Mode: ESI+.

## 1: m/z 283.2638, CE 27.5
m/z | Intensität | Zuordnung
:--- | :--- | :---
66.0054 | 94 | 
66.0073 | 43 | 
69.0707 | 27 | C5H9+
81.0706 | 37 | C6H9+
89.0605 | 39 | 
95.0862 | 70 | C7H11+ loss of C11H24O2
97.0057 | 25 | 
97.0089 | 26 | 
97.1017 | 19 | C7H13+ loss of C11H22O2
109.1017 | 40 | C8H13+ loss of C10H22O2
114.9617 | 29 | 
121.1016 | 16 | C9H13+ loss of C9H22O2
123.1173 | 17 | C9H15+ loss of C9H20O2
133.0863 | 23 | 
149.1329 | 18 | C11H17+ loss of C7H18O2
164.9211 | 22 | 
171.0242 | 26 | 
283.2638 | 100 | precursor
Assignment: Tentative composition C18H35O2+. Confidence 0.65. The spectrum may be mixed. RT 2067 s.

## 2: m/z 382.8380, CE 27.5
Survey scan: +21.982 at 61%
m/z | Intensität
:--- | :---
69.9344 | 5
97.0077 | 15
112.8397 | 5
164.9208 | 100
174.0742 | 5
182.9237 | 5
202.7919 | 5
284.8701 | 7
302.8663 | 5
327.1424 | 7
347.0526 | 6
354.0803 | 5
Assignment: Likely inorganic or metal-containing ion. Confidence 0.80. RT 2067 s.

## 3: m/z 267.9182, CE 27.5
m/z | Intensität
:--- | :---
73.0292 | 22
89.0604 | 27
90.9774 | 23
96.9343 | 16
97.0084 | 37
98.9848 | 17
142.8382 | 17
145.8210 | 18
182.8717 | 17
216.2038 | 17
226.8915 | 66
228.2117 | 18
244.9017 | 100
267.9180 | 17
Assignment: Likely inorganic or metal-containing ion. Confidence 0.80. The spectrum may be mixed. RT 2068 s.

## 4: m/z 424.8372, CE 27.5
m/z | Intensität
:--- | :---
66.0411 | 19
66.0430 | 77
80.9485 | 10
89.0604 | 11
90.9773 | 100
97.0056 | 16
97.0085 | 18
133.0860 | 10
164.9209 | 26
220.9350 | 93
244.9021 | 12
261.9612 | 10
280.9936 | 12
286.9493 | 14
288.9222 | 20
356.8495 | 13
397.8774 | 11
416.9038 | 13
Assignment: Likely inorganic or metal-containing ion. Confidence 0.80. The spectrum may be mixed. RT 2069 s.

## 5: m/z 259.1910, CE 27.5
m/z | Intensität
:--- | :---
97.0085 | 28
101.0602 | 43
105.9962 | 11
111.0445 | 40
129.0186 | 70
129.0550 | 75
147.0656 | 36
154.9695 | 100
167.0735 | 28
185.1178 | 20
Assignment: Likely formula C14H26O4 ([M+H]+, ion C14H27O4+). The spectrum may be mixed. RT 2070 s.

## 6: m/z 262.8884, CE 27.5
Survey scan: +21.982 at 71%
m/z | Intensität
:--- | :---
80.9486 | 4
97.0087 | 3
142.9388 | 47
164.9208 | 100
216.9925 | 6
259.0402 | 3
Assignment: Likely inorganic or metal-containing ion. Confidence 0.80. RT 2071 s.

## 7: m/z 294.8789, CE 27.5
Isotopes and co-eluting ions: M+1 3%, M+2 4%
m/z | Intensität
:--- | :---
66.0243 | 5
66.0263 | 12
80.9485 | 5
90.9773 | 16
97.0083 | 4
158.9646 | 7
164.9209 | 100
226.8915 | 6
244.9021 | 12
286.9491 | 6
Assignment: Likely inorganic or metal-containing ion. Confidence 0.80. RT 2071 s.

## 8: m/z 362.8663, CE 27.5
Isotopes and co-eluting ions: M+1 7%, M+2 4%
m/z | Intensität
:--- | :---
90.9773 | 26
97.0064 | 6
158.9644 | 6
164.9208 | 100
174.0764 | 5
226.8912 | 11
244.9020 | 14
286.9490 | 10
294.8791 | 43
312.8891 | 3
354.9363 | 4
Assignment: Likely inorganic or metal-containing ion. Confidence 0.80. RT 2071 s.

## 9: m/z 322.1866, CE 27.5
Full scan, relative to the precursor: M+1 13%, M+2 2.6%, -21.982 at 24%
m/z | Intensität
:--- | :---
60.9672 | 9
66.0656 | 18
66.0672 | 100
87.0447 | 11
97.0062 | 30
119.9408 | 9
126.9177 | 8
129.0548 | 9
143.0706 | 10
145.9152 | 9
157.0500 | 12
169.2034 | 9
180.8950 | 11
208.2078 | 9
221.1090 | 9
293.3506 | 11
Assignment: Fragments with one fitting formula: 143.0706 C7H11O3+, 129.0548 C6H9O3+, 87.0447 C4H7O2+. RT 2071 s.

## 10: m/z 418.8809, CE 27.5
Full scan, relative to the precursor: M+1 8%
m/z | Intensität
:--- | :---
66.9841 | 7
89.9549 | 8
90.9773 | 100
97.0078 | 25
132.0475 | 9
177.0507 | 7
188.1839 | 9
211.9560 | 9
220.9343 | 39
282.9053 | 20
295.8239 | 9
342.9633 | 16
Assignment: Likely inorganic or metal-containing ion. Confidence 0.80. RT 2072 s.

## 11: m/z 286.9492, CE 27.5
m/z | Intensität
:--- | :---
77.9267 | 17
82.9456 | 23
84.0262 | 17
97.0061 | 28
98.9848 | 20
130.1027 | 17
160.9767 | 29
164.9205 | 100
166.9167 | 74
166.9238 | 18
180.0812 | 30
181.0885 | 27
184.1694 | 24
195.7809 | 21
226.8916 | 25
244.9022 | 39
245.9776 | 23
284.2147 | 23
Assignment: Likely inorganic or metal-containing ion. A better scan would help confirm this. Confidence 0.78. The spectrum may be mixed. RT 2072 s.

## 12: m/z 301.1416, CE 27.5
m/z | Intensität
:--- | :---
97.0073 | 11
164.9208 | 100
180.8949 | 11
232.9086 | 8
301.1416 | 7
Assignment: The ion is C16H22NaO4+. This ion alone may not settle the call. Some main peaks are unassigned, so the spectrum may be mixed. The spectrum may be mixed. RT 2072 s.

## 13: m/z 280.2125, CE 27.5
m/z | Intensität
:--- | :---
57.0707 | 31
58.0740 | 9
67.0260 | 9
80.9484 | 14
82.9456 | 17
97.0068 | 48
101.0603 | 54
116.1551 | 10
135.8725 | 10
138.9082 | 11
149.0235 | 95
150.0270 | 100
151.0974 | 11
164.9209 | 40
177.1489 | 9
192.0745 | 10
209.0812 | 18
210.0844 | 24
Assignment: Tentative composition C13H30NO5+. The spectrum may be mixed. RT 2074 s.

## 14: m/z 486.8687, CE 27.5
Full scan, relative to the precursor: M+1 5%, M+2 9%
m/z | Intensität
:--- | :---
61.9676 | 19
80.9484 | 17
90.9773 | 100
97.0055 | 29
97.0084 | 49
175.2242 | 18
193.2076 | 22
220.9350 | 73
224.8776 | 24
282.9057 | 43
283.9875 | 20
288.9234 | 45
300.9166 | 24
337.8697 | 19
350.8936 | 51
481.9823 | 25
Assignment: Likely inorganic or metal-containing ion. Confidence 0.80. RT 2074 s.

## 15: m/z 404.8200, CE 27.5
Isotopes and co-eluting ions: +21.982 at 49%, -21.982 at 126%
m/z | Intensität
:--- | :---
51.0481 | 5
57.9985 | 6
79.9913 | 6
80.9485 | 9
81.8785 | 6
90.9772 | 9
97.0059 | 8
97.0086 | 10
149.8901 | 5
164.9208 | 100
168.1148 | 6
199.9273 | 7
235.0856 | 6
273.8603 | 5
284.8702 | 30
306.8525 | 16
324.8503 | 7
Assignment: Likely inorganic or metal-containing ion. Confidence 0.80. RT 2074 s.

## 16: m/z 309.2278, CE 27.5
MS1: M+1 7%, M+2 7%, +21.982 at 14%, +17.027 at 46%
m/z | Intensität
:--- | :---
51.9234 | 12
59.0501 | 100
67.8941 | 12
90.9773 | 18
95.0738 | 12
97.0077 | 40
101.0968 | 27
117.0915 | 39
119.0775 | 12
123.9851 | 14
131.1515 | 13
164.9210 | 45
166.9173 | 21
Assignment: Tentatively PPG (5), CC(O)COC(C)COC(C)COC(C)COC(C)CO (C15H32O6, [M+H]+). Some main peaks are unassigned, so the spectrum may be mixed. RT 2074 s.

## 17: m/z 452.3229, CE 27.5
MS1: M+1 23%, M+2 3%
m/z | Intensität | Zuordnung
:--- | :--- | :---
57.0707 | 10 | C4H9+
89.0604 | 51 | C4H9O2+
97.0078 | 17 | 
101.0967 | 13 | C6H13O+
107.0709 | 14 | C4H11O3+
133.0861 | 6 | C6H13O3+
145.1226 | 96 | C8H17O2+
149.1176 | 9 | C7H17O3+
155.0705 | 70 | C8H11O3+
157.0864 | 15 | C8H13O3+
163.1332 | 100 | C8H19O3+
164.9208 | 8 | 
173.0814 | 14 | C8H13O4+
208.2608 | 6 | 
217.1074 | 31 | C10H17O5+
255.1595 | 22 | 
261.1337 | 17 | 
317.1961 | 38 | 
Assignment: Tentatively Bis[2-(2-butoxyethoxy)ethyl] hexandioate, CCCCOCCOCCOC(=O)CCCCC(=O)OCCOCCOCCCC (C22H42O8, [M+NH4]+). Confidence 0.69. RT 2076 s.
Possible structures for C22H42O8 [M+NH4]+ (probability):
  Bis[2-(2-butoxyethoxy)ethyl] hexandioate, CCCCOCCOCCOC(=O)CCCCC(=O)OCCOCCOCCCC: 69%
  something else: 31%

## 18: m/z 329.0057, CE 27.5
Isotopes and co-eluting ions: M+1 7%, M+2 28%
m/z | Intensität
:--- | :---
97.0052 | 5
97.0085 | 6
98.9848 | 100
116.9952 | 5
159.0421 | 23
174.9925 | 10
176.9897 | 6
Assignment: Tentative composition C9H19Cl3O4P+. The selected precursor is its M+2 isotope peak. RT 2076 s.

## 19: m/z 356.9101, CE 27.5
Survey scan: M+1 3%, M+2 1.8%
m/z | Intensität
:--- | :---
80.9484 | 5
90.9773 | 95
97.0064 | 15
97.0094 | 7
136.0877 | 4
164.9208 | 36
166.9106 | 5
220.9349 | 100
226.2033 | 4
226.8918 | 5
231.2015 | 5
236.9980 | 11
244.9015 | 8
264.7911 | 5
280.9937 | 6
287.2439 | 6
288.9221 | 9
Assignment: Likely inorganic or metal-containing ion. Confidence 0.80. RT 2077 s.

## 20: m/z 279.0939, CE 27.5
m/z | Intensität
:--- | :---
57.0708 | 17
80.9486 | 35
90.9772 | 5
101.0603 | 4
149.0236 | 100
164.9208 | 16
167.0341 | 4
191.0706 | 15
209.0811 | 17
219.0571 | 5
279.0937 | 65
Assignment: Tentative composition C18H16OP+. Some main peaks are unassigned, so the spectrum may be mixed. The spectrum may be mixed. RT 2077 s.

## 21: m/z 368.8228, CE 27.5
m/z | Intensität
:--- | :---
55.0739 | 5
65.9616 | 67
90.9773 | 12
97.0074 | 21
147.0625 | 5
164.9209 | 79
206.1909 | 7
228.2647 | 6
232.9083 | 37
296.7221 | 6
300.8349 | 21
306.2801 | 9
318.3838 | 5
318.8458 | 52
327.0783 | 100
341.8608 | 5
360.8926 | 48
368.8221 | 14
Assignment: Likely inorganic or metal-containing ion. Confidence 0.80. The spectrum may be mixed. RT 2078 s.

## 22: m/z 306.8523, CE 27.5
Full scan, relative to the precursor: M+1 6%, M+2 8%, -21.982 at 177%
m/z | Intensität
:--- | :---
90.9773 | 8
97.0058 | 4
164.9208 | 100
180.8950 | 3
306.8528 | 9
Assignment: Likely inorganic or metal-containing ion. Confidence 0.80. RT 2079 s.

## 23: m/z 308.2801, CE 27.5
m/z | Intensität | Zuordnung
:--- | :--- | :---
57.0708 | 34 | C4H9+
71.0862 | 38 | C5H11+
85.1019 | 36 | C6H13+
89.0604 | 100 | 
91.0948 | 18 | 
97.0054 | 28 | 
97.0082 | 64 | 
97.0623 | 22 | 
101.0603 | 90 | C5H9O2+
103.8582 | 22 | 
122.1045 | 20 | 
151.0969 | 88 | C6H15O4+ loss of C10H23N
164.1936 | 26 | 
164.9210 | 84 | 
166.9170 | 30 | 
181.9658 | 25 | 
186.9139 | 21 | 
218.1518 | 22 | 
Assignment: Tentative composition C16H38NO4+. This spectrum alone may not be enough to confirm it. Confidence 0.80. The spectrum may be mixed. RT 2080 s.
Possible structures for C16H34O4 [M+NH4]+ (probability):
  2-[2-(2-decoxyethoxy)ethoxy]ethanol, CCCCCCCCCCOCCOCCOCCO: 28%
  2-[2-(2-decan-2-yloxyethoxy)ethoxy]ethanol, CCCCCCCCC(C)OCCOCCOCCO: 13%
  something else: 59%

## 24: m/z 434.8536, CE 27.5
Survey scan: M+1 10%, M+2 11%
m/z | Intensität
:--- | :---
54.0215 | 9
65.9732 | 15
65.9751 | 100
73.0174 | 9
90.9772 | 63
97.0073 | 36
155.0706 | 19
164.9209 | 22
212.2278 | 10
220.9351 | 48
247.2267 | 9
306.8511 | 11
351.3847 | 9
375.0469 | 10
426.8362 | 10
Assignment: Likely inorganic or metal-containing ion. A better scan would help confirm this. Confidence 0.78. RT 2080 s.

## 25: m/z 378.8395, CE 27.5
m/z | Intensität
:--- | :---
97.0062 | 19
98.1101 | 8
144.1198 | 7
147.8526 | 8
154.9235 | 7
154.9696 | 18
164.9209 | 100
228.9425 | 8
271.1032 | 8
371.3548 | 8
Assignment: Likely inorganic or metal-containing ion. Confidence 0.80. RT 2081 s.

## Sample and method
Species: Homo sapiens
Instrument: Thermo Q Exactive Orbitrap
Preparation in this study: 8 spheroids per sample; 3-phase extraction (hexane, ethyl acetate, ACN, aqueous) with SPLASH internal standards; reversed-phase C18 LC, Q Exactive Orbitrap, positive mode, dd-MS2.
Material: Adipocyte spheroids
Time: day 19
Strain: TERT-hWA
Extract: hexane phase
Method: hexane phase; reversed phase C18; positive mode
Treatment: adipogenic differentiation cocktail
Project: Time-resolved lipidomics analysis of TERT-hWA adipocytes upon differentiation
